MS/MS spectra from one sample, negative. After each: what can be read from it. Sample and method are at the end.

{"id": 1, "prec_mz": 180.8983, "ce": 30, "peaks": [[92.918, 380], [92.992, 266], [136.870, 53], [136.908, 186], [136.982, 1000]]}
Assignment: Likely inorganic or metal-containing ion. Confidence 0.80. The spectrum may be mixed. tR 11.5 min.

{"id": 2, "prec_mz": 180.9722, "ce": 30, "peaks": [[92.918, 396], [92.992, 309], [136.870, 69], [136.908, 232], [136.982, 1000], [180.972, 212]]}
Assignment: Likely inorganic or metal-containing ion. Confidence 0.80. tR 11.5 min.

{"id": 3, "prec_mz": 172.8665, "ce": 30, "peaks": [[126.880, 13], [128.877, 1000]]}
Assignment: Likely inorganic or metal-containing ion. A better scan would help confirm this. Confidence 0.78. tR 11.5 min.

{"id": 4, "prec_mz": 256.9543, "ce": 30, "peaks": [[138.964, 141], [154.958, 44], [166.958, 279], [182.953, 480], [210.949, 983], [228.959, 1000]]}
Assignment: Likely inorganic or metal-containing ion. Confidence 0.80. tR 11.5 min.

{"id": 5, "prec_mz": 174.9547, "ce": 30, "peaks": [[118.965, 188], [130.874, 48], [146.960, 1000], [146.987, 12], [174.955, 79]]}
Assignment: Reads as calcium adduct ion (CaC3H3O6-). Confidence 0.89. tR 11.5 min.

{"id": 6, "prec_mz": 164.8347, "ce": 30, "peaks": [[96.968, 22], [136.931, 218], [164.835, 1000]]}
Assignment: Likely inorganic or metal-containing ion. A better scan would help confirm this. Confidence 0.78. tR 11.5 min.

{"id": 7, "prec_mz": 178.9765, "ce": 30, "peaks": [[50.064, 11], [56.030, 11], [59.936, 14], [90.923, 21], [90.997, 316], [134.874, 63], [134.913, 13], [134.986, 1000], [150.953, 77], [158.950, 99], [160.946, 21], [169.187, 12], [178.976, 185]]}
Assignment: Likely inorganic or metal-containing ion. Confidence 0.80. tR 11.5 min.

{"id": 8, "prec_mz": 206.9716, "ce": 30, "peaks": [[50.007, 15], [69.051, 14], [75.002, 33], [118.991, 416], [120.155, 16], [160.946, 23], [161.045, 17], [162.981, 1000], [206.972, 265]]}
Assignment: C4F5O4-; most likely C4HF5O4 as [M-H]-. No structure assigned. A better scan would help confirm this. Confidence 0.70. tR 11.5 min.
Assigned peaks: m/z 206.972 precursor; m/z 162.981 C3F5O2- (CO2 lost); m/z 118.991 C2F5- (C2O4 lost)

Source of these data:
Source: Homo sapiens
Mass spectrometer: Thermo Q Exactive Plus Orbitrap
This injection: time: time point 20; material: jejunum lumen supernatant; method: HILIC, negative mode; factor: Time point 20
Project: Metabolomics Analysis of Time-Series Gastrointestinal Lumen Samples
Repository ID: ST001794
